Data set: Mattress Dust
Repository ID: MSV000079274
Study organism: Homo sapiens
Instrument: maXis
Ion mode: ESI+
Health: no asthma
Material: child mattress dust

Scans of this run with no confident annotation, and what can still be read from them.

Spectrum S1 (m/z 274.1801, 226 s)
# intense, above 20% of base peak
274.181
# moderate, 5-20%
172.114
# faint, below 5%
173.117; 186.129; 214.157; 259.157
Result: Ion C17H24NO2+, likely [M+H]+ of C17H23NO2; structure open.
Annotated peaks: 274.181 = C17H24NO2+ (precursor) | 214.157 = C15H20N+ (C2H4O2 lost) | 186.129 = C13H16N+ (C4H8O2 lost) | 172.114 = C12H14N+ (C5H10O2 lost)

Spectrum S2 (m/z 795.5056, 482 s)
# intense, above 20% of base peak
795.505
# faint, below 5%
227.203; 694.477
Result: [M+Na]+ of C38H76O15; a weak lead is CCCCCCCCCCCC(=O)OCCOCCOCCOCCOCCOCCOCCOCCOCCOCCOCCOCCOCCO or something close to it. This ion alone may not settle the call.
Annotated peaks: 795.505 = C38H76NaO15+ (precursor) | 227.203 = C14H27O2+

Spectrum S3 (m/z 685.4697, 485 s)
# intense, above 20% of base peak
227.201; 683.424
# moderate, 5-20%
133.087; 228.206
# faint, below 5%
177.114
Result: [M+H]+ of C34H68O13; a weak lead is CCCCCCCCCCCC(=O)OCCOCCOCCOCCOCCOCCOCCOCCOCCOCCOCCO or something close to it. Likely class: Fatty Acyls.
Annotated peaks: 227.201 = C14H27O2+
Structure candidates for C34H68O13 [M+H]+, most likely first: CCCCCCCCCCCC(=O)OCCOCCOCCOCCOCCOCCOCCOCCOCCOCCOCCO, p=0.59 | something else, p=0.41

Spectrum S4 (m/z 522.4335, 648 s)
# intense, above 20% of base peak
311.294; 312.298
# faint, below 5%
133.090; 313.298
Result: Composition C28H60NO7+; not identified further. Much of the strong signal is not assigned to this ion.

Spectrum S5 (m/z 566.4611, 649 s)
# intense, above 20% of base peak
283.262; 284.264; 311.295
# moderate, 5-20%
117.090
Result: [M+NH4]+ of C30H60O8; a weak lead is CCCCCCCCCCCCCCCCCC(=O)OCCOCCOCCOCCOCCOCCO or something close to it. Likely class: Fatty Acyls. A better scan would help confirm this.
Annotated peaks: 311.295 = C20H39O2+ | 283.262 = C18H35O2+ | 117.090 = C6H13O2+
Structure candidates for C30H60O8 [M+NH4]+, most likely first: CCCCCCCCCCCCCCCCCC(=O)OCCOCCOCCOCCOCCOCCO, p=0.66 | something else, p=0.34

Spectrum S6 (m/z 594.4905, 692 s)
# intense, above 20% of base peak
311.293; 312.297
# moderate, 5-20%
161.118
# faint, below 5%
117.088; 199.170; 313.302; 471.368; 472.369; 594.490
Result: [M+NH4]+ of C32H64O8; a weak lead is CCCCCCCCCCCCCCCCCC(=O)OCCOCCOCCOCCOCCOCCOCC or something close to it. Likely class: Fatty Acyls.
Annotated peaks: 594.490 = C32H68NO8+ (precursor) | 311.293 = C20H39O2+ | 161.118 = C8H17O3+
Structure candidates for C32H64O8 [M+NH4]+, most likely first: CCCCCCCCCCCCCCCCCC(=O)OCCOCCOCCOCCOCCOCCOCC, p=0.60 | CCCCCCCCC=CCCCCCCCCOCCOCCOCCOCCOCCOCCOCCO, p=0.05 | something else, p=0.35
